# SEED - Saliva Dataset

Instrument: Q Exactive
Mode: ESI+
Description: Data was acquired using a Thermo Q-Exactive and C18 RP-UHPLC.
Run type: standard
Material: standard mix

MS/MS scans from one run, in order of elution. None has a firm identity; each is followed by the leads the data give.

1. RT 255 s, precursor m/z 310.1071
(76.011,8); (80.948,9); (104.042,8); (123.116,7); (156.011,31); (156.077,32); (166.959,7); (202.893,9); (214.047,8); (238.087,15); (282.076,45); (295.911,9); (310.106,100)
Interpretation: Precursor loses C2H4 to 282.076. Candidate ion formulas, none certain: C10H20N3O6S+, score 0.13.

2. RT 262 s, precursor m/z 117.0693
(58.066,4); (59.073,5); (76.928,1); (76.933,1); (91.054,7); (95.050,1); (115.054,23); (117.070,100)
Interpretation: The ion is C9H9+.

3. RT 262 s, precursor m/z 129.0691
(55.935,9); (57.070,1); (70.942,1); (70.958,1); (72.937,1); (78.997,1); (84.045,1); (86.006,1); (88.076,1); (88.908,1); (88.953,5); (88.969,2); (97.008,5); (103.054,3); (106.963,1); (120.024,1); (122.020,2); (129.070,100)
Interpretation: Low-mass fragments fit 103.054 C8H7+.

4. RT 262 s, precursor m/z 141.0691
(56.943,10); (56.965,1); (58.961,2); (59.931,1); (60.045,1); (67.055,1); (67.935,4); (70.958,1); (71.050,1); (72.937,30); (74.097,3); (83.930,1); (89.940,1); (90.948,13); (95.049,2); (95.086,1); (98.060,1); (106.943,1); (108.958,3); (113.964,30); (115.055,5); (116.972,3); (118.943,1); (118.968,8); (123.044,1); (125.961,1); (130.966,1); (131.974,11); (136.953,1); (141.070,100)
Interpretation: Best ion formula, uncertain: C11H9+.

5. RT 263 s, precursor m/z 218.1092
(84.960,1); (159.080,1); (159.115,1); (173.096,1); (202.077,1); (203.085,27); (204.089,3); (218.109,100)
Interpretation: Candidate ion formulas, none certain: C12H13FN3+, score 0.54. If right, neutral C12H12FN3, [M+H]+.

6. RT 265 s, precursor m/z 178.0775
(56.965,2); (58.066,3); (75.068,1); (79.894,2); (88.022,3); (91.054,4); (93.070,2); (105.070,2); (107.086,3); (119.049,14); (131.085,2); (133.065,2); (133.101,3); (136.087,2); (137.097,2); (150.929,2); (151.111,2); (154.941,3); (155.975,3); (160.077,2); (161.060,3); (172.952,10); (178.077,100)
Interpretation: No annotation.

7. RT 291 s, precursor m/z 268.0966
(69.070,2); (93.091,2); (102.850,2); (113.072,2); (184.112,2) C13H14N+ loss of C3O3; (212.107,14) C14H14NO+ loss of C2O2; (240.101,2) C15H14NO2+ loss of CO; (268.097,100) precursor
Interpretation: The ion is C16H14NO3+. Confidence 1.00.
Possible structures (probability): Coumarin 343, O=C(O)c1cc2cc3c4c(c2oc1=O)CCCN4CCC3 as [M+H-H2O]+ 0.30 | Cc1cc(=O)oc2c1c(=O)n1c3c(cccc23)CCC1 as [M+H]+ 0.04 | other 0.66

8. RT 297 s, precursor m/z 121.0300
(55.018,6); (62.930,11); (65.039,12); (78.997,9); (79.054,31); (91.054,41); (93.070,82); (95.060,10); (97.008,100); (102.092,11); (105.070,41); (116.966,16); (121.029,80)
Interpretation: Low-mass fragments fit 65.039 C5H5+, 55.018 C3H3O+.
